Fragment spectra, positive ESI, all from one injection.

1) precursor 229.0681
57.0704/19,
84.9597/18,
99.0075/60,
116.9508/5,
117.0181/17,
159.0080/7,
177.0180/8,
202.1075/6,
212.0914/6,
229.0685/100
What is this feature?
Small ions: 57.0704 C4H9+. tR 255 s.

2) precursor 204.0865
84.0444/34 <C4H6NO+ loss of C4H8O4>,
96.0443/78 <C5H6NO+ loss of C3H8O4>,
97.0286/52 <C5H5O2+ loss of C3H9NO3>,
113.9639/45,
114.0549/91 <C5H8NO2+ loss of C3H6O3>,
126.0549/82 <C6H8NO2+ loss of C2H6O3>,
138.0549/35 <C7H8NO2+ loss of CH6O3>,
162.0426/85,
162.9069/98,
204.0867/100 <C8H14NO5+ precursor>
Which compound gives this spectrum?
The ion is C8H14NO5+. (p = 1.00). tR 345 s.

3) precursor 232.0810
80.9479/54,
84.0443/100 <C4H6NO+ loss of C5H8O5>,
96.0443/16 <C5H6NO+ loss of C4H8O5>,
114.0548/24 <C5H8NO2+ loss of C4H6O4>,
126.0548/68 <C6H8NO2+ loss of C3H6O4>,
149.0704/20,
150.0553/20 <C8H8NO2+ loss of CH6O4>,
168.0662/23 <C8H10NO3+ loss of CH2O2 + H2O>,
190.0966/75,
232.0819/65 <C9H14NO6+ precursor>
Identity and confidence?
Ion formula probably C9H14NO6+. The call may need more than this one scan. (p = 0.77). tR 275 s.

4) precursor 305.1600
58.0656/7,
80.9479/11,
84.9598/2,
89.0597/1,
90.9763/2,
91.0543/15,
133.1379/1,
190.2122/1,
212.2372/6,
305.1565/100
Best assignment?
Small ions: 91.0543 C7H7+, 89.0597 C4H9O2+, 58.0656 C3H8N+. Possible markers: 91.0543 (benzyl or tropylium). tR 286 s.

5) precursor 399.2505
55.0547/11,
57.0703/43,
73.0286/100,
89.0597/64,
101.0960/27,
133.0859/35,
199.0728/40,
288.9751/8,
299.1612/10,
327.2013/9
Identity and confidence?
Small ions: 89.0597 C4H9O2+, 73.0286 C3H5O2+, 57.0703 C4H9+, 55.0547 C4H7+. Possible markers: 89.0597 (polyethylene glycol unit). Formula candidates: C18H40O7P+ (score 0.48, explains 89%). tR 374 s.

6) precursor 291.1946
57.0704/3,
80.9479/29,
82.9450/5,
164.9080/2,
249.1846/100 <C16H25O2+ loss of C2H2O>,
250.1897/7,
291.1950/41 <C18H27O3+ precursor>
What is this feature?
The ion is C18H27O3+. A better scan would help confirm this. (p = 0.98). tR 254 s.

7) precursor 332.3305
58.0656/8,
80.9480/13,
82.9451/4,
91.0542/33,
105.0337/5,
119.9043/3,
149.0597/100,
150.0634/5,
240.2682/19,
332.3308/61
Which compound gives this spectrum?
The ion is C23H42N+. tR 260 s.

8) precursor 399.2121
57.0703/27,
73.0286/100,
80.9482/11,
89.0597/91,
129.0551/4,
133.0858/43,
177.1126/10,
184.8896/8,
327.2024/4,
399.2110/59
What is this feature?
Small ions: 89.0597 C4H9O2+, 73.0286 C3H5O2+, 57.0703 C4H9+. Possible markers: 89.0597 (polyethylene glycol unit). Formula candidates: C19H31N2O7+ (score 0.22, explains 82%); C17H36O8P+ (score 0.17, explains 80%). tR 333 s.

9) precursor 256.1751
57.0704/4 <C4H9+ loss of C6H17NO6>,
80.9481/17,
82.9449/4,
87.0442/7 <C4H7O2+ loss of C6H19NO4>,
89.0597/100 <C4H9O2+ from *CCOCCO>,
133.0859/66,
151.0970/3,
177.1121/9 <C8H17O4+ from *CCOCCOCCOCCO>,
195.1378/4,
239.1484/54 <C10H23O6+ loss of NH3>
Which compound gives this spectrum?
[M+NH4]+ of C10H22O6, probably pentaethylene glycol, OCCOCCOCCOCCOCCO. (p = 0.89). tR 277 s.
Structure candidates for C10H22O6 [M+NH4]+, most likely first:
  0.89 pentaethylene glycol, OCCOCCOCCOCCOCCO
  0.11 other

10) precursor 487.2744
73.0286/100 <C3H5O2+>,
80.9479/13,
82.9450/4,
87.0440/4 <C4H7O2+>,
89.0597/62 <C4H9O2+>,
117.0550/3,
133.0858/31,
177.1120/7 <C8H17O4+>,
205.1068/3,
377.4488/2
Annotation?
Ion formula probably C21H43O12+. (p = 0.54). tR 309 s.
Structure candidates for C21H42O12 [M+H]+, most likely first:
  0.14 O=COCCOCCOCCOCCOCCOCCOCCOCCOCCOCCO (in silico)
  0.86 other

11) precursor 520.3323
59.0497/7 <C3H7O+>,
77.9534/3,
80.9480/24,
87.0441/7 <C4H7O2+>,
89.0597/100 <C4H9O2+>,
133.0856/46,
150.0132/4,
177.1120/8 <C8H17O4+>,
209.1790/3,
503.3022/5
Best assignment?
[M+NH4]+ of C22H46O12; probably undecaethylene glycol, OCCOCCOCCOCCOCCOCCOCCOCCOCCOCCOCCO or a near isomer. Class: Organooxygen compounds. (p = 0.86). tR 308 s.
Structure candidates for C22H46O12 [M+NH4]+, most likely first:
  0.39 undecaethylene glycol, OCCOCCOCCOCCOCCOCCOCCOCCOCCOCCOCCO
  0.61 other

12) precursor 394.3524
57.0703/16 <C4H9+>,
71.0858/12 <C5H11+>,
73.0286/21 <C3H5O2+>,
80.9480/14,
85.1012/8 <C6H13+>,
89.0597/100,
133.0858/47,
151.0967/8 <C6H15O4+>,
177.1122/9,
195.1226/92 <C8H19O5+ loss of C13H29N>
Annotation?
Likely formula C21H44O5 ([M+NH4]+, ion C21H48NO5+). (p = 0.85). tR 309 s.
Structure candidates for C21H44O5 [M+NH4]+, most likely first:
  0.30 2-[2-[2-(2-tridecoxyethoxy)ethoxy]ethoxy]ethanol, CCCCCCCCCCCCCOCCOCCOCCOCCO
  0.70 other

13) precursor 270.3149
57.0704/34 <C4H9+>,
71.0858/27 <C5H11+ loss of C13H29N>,
80.9479/18,
82.9450/15,
85.1013/11 <C6H13+ loss of C12H27N>,
89.0597/4,
109.0286/3,
131.0703/3,
133.0859/3,
270.3150/100 <C18H40N+ precursor>
What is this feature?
The ion is C18H40N+. A better scan would help confirm this. (p = 0.97). tR 301 s.

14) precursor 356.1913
73.0287/100 <C3H5O2+>,
80.9480/4,
87.0441/3,
89.0597/63 <C4H9O2+>,
110.0752/2,
115.9636/3,
133.0858/33,
177.1122/8 <C8H17O4+ loss of C6H13NO5>,
283.1751/22 <C12H27O7+ loss of C2H3NO2>,
311.1693/3
What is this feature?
Ion formula probably C14H30NO9+. (p = 0.51). tR 353 s.
Structure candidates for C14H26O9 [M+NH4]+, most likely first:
  0.09 O=COCCOCCOCCOCCOCCOCCOC=O (in silico)
  0.04 O=C(O)CCOCCOCCOCCOCCOCCC(=O)O
  0.87 other

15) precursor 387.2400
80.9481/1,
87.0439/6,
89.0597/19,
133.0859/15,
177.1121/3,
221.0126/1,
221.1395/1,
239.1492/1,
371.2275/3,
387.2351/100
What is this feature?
Small ions: 89.0597 C4H9O2+, 87.0439 C4H7O2+. Possible markers: 89.0597 (polyethylene glycol unit). tR 218 s.

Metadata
Source given for the study: environmental samples
MS platform: Q Exactive
Preparation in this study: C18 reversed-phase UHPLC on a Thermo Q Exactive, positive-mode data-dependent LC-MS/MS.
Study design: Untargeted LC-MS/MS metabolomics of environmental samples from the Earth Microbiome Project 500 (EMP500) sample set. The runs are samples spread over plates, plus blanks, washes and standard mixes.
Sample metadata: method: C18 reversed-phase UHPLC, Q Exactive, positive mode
Title: EMP 500 Metabolomics
Keywords: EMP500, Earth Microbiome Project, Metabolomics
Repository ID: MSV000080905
